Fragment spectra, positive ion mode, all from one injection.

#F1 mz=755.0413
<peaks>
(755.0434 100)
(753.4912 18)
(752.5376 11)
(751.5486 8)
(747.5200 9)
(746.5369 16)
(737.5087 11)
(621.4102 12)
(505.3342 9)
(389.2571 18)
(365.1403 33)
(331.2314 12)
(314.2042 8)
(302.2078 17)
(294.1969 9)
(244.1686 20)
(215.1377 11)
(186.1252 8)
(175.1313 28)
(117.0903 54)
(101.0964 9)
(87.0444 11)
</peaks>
Low-mass fragments fit 101.0964 C6H13O+, 87.0444 C4H7O2+. No formula scored well. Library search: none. Retention 8.4 min.

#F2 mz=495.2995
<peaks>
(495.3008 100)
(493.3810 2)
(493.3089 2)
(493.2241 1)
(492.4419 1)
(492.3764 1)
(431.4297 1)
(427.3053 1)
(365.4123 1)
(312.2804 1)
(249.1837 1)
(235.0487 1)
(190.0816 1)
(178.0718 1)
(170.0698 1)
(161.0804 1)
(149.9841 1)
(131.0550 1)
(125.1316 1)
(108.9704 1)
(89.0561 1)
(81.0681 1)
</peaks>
The ion is C29H45NaO3P+. This ion alone may not settle the call. Retention 8.3 min.

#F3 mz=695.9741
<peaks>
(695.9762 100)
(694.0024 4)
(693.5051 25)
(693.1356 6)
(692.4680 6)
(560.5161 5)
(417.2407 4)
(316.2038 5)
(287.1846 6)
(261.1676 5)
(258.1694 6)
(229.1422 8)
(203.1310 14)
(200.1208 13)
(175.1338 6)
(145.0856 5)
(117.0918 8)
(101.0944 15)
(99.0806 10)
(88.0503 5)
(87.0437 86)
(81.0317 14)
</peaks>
Low-mass fragments fit 145.0856 C7H13O3+, 99.0806 C6H11O+, 87.0437 C4H7O2+. No formula scored well. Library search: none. Retention 8.5 min.

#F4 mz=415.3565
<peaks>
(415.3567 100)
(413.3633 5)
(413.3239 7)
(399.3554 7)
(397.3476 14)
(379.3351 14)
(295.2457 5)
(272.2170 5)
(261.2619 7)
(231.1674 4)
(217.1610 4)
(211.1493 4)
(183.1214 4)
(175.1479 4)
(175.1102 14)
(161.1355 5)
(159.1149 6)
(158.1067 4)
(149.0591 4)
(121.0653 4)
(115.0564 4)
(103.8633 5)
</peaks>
Tentative composition C28H47O2+. Retention 8.3 min.

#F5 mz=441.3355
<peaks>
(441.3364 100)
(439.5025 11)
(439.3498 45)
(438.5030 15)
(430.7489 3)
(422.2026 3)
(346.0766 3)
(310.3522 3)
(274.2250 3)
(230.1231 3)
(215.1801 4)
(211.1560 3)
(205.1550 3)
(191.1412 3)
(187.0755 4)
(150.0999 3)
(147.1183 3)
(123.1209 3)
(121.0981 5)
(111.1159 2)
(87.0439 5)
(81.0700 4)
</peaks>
Tentative composition C29H45O3+. This scan alone may not settle the call. Retention 8.2 min.

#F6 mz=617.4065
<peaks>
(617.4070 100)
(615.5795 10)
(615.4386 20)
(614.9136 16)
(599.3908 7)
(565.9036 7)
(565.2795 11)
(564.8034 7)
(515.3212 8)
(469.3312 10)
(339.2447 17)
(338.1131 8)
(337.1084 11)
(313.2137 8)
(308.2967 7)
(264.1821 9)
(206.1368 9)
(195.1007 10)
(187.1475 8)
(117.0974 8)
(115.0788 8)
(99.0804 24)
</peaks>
Tentative composition C36H57O8+. This scan alone may not settle the call. Retention 8.5 min.

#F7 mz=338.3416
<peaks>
(338.3422 100) = precursor
(322.3224 3)
(321.3141 18) = C22H41O+ loss of NH3
(304.3098 2)
(303.3026 5) = C22H39+ loss of H2O + NH3
(254.2457 2)
(163.1434 2)
(149.1322 3) = C11H17+
(142.1234 2)
(135.1174 2) = C10H15+
(125.1323 2) = C9H17+
(123.1163 2) = C9H15+
(121.0994 2)
(114.0905 5) = C6H12NO+
(111.1167 3) = C8H15+
(111.0795 1) = C7H11O+
(100.0767 3)
(97.1008 3) = C7H13+
(97.0648 3) = C6H9O+
(95.0848 2) = C7H11+
(83.0856 6) = C6H11+
(81.0683 2)
</peaks>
Tentatively the lipid FA 22:1 amide (C22H43NO, [M+H]+). Retention 8.3 min.

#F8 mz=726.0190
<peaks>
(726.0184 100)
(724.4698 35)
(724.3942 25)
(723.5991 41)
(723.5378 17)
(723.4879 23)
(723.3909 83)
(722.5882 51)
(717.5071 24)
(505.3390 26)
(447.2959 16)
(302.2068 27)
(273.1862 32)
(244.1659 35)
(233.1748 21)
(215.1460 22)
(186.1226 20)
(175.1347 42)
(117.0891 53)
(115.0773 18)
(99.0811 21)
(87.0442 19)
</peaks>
Low-mass fragments fit 99.0811 C6H11O+, 87.0442 C4H7O2+. No formula scored well. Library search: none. Retention 8.2 min.

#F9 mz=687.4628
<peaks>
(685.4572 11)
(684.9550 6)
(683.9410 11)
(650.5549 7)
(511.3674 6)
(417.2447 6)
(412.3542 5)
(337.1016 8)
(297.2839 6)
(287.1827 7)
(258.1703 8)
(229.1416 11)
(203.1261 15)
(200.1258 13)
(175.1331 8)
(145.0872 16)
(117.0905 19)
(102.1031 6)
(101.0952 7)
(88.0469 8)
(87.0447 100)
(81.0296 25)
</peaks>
Low-mass fragments fit 102.1031 C4H12N3+, 87.0447 C4H7O2+. No formula scored well. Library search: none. Retention 8.4 min.

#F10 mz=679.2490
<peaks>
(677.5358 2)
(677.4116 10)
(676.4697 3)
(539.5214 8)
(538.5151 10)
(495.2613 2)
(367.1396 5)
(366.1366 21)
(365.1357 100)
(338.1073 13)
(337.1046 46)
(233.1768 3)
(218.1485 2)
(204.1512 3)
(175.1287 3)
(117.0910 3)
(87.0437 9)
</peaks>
Low-mass fragments fit 87.0437 C4H7O2+. Candidate ion formulas, none certain: C35H39N2O12+ (67% of fragment height). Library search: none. Retention 8.5 min.

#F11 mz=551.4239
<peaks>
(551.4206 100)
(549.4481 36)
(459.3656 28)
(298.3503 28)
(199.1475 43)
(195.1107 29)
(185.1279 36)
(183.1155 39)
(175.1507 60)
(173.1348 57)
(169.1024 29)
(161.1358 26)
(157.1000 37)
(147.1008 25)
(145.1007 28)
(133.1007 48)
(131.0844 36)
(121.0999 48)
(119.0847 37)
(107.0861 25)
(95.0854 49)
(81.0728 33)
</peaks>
Tentative composition C40H55O+. Retention 8.2 min.

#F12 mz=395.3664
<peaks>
(395.3662 100) = precursor
(393.2932 3)
(393.2034 3)
(255.2099 2) = C19H27+
(241.1925 2)
(227.1791 3) = C17H23+
(213.1622 5) = C16H21+
(199.1444 3)
(173.1331 2)
(159.1159 15) = C12H15+
(157.0993 4)
(147.1169 7) = C11H15+
(145.1010 12) = C11H13+
(133.1009 5) = C10H13+
(131.0857 4) = C10H11+
(125.1311 3)
(123.1143 5)
(111.1163 3) = C8H15+
(109.1012 5) = C8H13+
(95.0843 4)
(93.0720 3)
(81.0695 7) = C6H9+
</peaks>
The ion is C29H47+. This scan alone may not settle the call. Retention 8.4 min.
Ranked candidates: 0.11 Ikshusterol, CCC(CCC(C)C1CCC2C3C(O)C=C4CC(O)CCC4(C)C3CCC12C)C(C)C as [M+H-2H2O]+; 0.10 CC=C(CCC(C)C1CCC2C3CC=C4C=CCCC4(C)C3CCC12C)C(C)C as [M+H]+; 0.06 CCC(C=CC(C)C1CCC2C3CC=C4C=CCCC4(C)C3CCC12C)C(C)C as [M+H]+; 0.04 Stigmast-4-ene-3,6-diol, CCC(CCC(C)C1CCC2C3CC(O)C4=CC(O)CCC4(C)C3CCC12C)C(C)C as [M+H-2H2O]+; 0.69 none of these

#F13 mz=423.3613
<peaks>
(423.3631 100) = precursor
(339.2717 30)
(328.2714 8)
(327.2669 67) = C23H35O+ loss of C7H12
(257.2225 10)
(245.2250 8) = C18H29+
(231.2123 9)
(219.1730 22) = C15H23O+
(217.1921 18)
(205.1931 13)
(201.1622 14) = C15H21+
(191.1791 12) = C14H23+
(187.1472 8) = C14H19+
(175.1473 11) = C13H19+
(161.1330 8) = C12H17+
(147.1154 13)
(145.1002 8) = C11H13+
(133.1001 17) = C10H13+
(123.1153 8)
(121.1022 25)
(109.0987 12)
(95.0853 13) = C7H11+
</peaks>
C30H47O+; most likely C30H46O as [M+H]+. No structure assigned. Retention 8.3 min.

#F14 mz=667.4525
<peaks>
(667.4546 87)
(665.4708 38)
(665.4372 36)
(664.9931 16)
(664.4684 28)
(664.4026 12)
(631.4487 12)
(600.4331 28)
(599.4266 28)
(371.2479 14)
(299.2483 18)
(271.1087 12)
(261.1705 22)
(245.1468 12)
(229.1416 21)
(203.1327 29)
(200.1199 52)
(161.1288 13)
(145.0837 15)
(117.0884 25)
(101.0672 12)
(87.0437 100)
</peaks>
Low-mass fragments fit 87.0437 C4H7O2+. No formula scored well. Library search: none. Retention 8.3 min.

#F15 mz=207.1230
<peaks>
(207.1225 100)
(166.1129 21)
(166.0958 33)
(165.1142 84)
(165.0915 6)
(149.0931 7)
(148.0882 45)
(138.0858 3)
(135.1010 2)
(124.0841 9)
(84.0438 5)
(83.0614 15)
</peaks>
The ion is C10H15N4O+. This scan alone may not settle the call. Retention 8.5 min.

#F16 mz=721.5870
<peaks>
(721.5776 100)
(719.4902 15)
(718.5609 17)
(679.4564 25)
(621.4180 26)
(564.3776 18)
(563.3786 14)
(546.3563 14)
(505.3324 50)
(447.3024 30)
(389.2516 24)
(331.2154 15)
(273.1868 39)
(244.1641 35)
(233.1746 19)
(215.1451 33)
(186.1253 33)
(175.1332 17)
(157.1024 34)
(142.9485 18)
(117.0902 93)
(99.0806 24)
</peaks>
Low-mass fragments fit 99.0806 C6H11O+. No formula scored well. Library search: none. Retention 8.2 min.

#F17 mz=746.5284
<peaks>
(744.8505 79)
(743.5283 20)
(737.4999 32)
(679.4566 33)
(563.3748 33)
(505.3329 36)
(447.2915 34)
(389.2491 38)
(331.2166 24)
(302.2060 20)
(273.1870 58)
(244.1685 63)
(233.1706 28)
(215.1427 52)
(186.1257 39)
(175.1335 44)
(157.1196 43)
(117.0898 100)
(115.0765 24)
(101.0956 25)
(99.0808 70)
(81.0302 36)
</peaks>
Low-mass fragments fit 99.0808 C6H11O+. No formula scored well. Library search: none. Retention 8.4 min.

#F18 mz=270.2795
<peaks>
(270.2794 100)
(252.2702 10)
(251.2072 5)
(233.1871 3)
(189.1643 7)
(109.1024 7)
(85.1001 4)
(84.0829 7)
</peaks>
Tentative composition C17H36NO+. Retention 8.2 min.

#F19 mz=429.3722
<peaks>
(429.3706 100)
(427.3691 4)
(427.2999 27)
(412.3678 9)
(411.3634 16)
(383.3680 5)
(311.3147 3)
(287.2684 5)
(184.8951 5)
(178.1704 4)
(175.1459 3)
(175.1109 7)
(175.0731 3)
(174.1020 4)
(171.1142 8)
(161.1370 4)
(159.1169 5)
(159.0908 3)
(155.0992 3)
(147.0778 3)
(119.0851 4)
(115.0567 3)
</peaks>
The ion is C29H49O2+. Retention 8.5 min.

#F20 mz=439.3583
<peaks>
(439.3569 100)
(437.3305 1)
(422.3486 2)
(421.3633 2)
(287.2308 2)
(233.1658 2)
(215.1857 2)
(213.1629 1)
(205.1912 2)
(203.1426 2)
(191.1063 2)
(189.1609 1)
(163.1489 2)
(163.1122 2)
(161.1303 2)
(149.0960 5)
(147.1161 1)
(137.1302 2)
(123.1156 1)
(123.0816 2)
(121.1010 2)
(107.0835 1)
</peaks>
The ion is C30H47O2+. This scan alone may not settle the call. Retention 8.2 min.

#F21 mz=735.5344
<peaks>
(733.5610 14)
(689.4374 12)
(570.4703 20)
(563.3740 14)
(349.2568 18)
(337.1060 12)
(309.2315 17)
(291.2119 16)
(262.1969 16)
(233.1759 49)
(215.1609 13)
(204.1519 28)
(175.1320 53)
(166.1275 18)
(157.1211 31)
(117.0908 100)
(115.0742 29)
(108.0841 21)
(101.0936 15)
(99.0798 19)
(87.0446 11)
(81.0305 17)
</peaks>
Low-mass fragments fit 117.0908 C6H13O2+, 87.0446 C4H7O2+. No formula scored well. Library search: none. Retention 8.4 min.

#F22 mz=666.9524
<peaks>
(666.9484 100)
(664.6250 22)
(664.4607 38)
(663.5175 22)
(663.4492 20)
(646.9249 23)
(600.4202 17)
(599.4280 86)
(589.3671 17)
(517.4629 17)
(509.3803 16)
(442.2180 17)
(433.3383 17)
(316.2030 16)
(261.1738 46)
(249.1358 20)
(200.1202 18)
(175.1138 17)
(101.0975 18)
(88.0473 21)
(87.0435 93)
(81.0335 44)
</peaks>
Low-mass fragments fit 87.0435 C4H7O2+, 81.0335 C5H5O+. No formula scored well. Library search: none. Retention 8.3 min.

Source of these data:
Organism: Homo sapiens
MS platform: maXis
Preparation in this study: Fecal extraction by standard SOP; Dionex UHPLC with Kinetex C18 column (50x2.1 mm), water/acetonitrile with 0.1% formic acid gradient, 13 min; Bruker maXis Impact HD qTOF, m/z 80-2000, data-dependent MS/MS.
Material: feces
Title: Danone fermentation study
